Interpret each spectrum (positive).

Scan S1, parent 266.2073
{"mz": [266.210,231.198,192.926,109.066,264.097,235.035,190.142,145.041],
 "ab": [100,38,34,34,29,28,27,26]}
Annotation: Best ion formula, uncertain: C14H29NNaO2+. This ion alone may not settle the call. RT = 5.4 min

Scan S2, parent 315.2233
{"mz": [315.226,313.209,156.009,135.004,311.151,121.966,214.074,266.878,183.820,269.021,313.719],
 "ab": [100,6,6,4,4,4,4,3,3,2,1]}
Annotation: Best ion formula, uncertain: C14H32N2NaO4+. This ion alone may not settle the call. RT = 9.6 min

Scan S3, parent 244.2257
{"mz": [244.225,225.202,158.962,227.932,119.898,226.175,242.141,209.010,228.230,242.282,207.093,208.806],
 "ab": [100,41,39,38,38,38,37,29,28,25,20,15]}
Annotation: Best ion formula, uncertain: C14H30NO2+. A better scan would help confirm this. Much of the strong signal is not assigned to this ion. RT = 5.4 min

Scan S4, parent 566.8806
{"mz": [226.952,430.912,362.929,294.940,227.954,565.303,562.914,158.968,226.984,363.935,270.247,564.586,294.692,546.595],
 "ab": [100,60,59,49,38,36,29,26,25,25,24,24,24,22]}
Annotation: Reads as inorganic or metal-containing ion. Confidence 0.65. RT = 9.9 min

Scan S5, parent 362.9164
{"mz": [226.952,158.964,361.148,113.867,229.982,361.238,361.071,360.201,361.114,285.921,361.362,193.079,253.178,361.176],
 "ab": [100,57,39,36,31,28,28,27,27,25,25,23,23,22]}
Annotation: Reads as inorganic or metal-containing ion. A better scan would help confirm this. Confidence 0.75. RT = 9.7 min

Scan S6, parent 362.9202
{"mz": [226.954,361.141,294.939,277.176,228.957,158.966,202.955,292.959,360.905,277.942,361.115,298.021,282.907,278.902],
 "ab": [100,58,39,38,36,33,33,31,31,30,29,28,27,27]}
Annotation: Reads as inorganic or metal-containing ion. Confidence 0.65. RT = 9.1 min

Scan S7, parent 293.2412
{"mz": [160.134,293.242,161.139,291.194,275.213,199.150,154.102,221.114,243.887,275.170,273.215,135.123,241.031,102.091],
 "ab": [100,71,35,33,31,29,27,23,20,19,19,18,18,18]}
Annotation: Tentatively Edetol, CC(O)CN(CCN(CC(C)O)CC(C)O)CC(C)O (C14H32N2O4, [M+H]+). Much of the strong signal is not assigned to this ion. RT = 5.9 min

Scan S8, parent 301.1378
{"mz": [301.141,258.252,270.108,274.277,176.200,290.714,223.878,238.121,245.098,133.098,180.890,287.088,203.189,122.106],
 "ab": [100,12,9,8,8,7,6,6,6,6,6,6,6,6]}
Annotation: Best ion formula, uncertain: C16H22NaO4+. This ion alone may not settle the call. RT = 6.4 min

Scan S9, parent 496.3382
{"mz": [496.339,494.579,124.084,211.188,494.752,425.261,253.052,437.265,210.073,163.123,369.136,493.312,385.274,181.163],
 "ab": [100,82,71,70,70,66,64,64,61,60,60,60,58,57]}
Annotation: Best ion formula, uncertain: C24H51NO7P+. A better scan would help confirm this. Much of the strong signal is not assigned to this ion. RT = 6.0 min

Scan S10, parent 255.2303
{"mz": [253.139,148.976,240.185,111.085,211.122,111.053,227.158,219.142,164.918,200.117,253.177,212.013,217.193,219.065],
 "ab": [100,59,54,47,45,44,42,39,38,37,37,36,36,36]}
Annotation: Best ion formula, uncertain: C16H31O2+. A better scan would help confirm this. Much of the strong signal is not assigned to this ion. RT = 5.8 min

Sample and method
Organism: Homo sapiens
Acquired on: maXis
Study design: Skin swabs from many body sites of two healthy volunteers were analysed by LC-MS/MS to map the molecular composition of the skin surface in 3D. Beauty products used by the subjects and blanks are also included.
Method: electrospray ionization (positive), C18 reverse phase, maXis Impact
Clinical group: healthy
Extract: ethanol-water (1:1)
Material: skin swab
Project: 3D molecular analysis of skin surface -man -Woman. MS/MS Data
Repository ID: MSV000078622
